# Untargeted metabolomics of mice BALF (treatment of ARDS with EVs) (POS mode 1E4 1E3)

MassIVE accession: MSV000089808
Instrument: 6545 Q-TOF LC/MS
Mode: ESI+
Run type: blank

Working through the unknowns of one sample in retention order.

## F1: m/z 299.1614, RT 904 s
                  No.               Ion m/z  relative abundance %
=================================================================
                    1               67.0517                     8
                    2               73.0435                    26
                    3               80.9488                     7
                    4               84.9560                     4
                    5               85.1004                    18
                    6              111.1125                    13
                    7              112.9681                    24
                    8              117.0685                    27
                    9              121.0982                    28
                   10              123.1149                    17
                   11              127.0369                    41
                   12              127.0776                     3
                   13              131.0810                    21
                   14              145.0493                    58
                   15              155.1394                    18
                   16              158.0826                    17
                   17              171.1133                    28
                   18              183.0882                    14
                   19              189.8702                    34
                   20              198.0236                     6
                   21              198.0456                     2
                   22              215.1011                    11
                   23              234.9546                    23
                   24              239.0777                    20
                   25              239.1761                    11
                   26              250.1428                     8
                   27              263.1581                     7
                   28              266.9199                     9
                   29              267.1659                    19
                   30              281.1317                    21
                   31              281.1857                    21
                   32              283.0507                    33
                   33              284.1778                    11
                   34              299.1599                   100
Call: Ion formula C17H24NaO3+; adduct and structure open. Another ion of the same compound would help confirm this.

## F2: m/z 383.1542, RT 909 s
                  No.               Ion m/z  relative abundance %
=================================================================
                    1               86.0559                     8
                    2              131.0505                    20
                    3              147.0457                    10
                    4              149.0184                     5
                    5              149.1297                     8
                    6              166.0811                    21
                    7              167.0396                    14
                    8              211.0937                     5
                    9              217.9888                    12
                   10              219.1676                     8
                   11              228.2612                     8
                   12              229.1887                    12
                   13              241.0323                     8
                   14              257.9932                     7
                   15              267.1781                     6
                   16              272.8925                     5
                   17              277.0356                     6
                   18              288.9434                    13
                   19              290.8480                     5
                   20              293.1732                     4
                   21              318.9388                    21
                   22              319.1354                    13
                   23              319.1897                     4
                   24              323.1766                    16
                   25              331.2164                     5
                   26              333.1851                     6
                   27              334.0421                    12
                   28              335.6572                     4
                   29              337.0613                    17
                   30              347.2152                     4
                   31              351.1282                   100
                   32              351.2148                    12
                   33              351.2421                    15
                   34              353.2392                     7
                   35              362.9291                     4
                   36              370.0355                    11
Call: Neutral losses: CH4O to 351.1282, CH2O2 + H2O to 319.1354.

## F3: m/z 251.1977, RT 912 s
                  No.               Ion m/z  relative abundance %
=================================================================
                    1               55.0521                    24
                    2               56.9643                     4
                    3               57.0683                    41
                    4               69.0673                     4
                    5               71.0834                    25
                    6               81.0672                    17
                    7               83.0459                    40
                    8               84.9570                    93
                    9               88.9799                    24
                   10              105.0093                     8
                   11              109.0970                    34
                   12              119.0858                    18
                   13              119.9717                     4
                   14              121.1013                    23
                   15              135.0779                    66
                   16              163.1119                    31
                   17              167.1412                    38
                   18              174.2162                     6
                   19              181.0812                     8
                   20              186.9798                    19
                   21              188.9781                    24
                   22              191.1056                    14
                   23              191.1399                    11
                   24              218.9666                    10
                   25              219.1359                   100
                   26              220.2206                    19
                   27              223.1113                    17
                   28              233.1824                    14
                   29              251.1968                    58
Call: No confident match or formula.
